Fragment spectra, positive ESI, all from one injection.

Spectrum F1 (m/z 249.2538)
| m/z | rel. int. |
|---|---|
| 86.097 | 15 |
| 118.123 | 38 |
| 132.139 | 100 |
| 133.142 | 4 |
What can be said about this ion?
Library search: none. No confident formula. By mass alone: 132.139 C7H18NO+, 118.123 C6H16NO+. RT = 17.1 min

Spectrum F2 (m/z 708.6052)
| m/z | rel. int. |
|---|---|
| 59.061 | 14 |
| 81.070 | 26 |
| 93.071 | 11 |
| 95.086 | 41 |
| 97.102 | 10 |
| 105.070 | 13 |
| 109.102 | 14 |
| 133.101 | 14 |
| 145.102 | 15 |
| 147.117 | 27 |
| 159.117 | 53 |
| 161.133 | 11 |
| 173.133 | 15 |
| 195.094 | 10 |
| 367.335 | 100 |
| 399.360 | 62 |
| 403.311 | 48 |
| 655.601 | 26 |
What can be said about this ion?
Likely formula C44H79ClO3 ([M+NH4]+, ion C44H83ClNO3+). RT = 17.2 min

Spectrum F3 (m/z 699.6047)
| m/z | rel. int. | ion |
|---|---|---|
| 60.045 | 2 |  |
| 73.029 | 2 | C3H5O2+ |
| 80.948 | 1 |  |
| 81.071 | 2 | C6H9+ |
| 88.112 | 1 |  |
| 90.977 | 2 |  |
| 91.927 | 3 |  |
| 91.934 | 7 |  |
| 93.070 | 1 | C7H9+ |
| 95.086 | 2 | C7H11+ |
| 107.086 | 1 | C8H11+ |
| 149.132 | 1 | C11H17+ |
| 161.133 | 1 | C12H17+ |
| 205.108 | 1 |  |
| 282.281 | 1 |  |
| 298.963 | 1 |  |
| 303.230 | 11 | C18H32NaO2+ |
| 699.606 | 100 | precursor |
Best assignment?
Likely formula C47H80O2 ([M+Na]+, ion C47H80NaO2+). Likely class: Steroids and steroid derivatives. RT = 17.2 min.
Structure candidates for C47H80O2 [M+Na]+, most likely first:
- SE 29:1/18:2, CCCCCC=CCC=CCCCCCCCC(=O)OC1CCC2(C)C(=CCC3C2CCC2(C)C(C(C)CCC(CC)C(C)C)CCC32)C1 (30%)
- CCCCCC=CCC=CCCCCCCCC(=O)OC1CCC2(C)C3CCC4(C)C(CCC4C(C)CCC(C)C(C)C)C3=CCC2C1C (in silico) (5%)
- none of these (65%)

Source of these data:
Source: Homo sapiens
Acquired on: Q-Exactive
Study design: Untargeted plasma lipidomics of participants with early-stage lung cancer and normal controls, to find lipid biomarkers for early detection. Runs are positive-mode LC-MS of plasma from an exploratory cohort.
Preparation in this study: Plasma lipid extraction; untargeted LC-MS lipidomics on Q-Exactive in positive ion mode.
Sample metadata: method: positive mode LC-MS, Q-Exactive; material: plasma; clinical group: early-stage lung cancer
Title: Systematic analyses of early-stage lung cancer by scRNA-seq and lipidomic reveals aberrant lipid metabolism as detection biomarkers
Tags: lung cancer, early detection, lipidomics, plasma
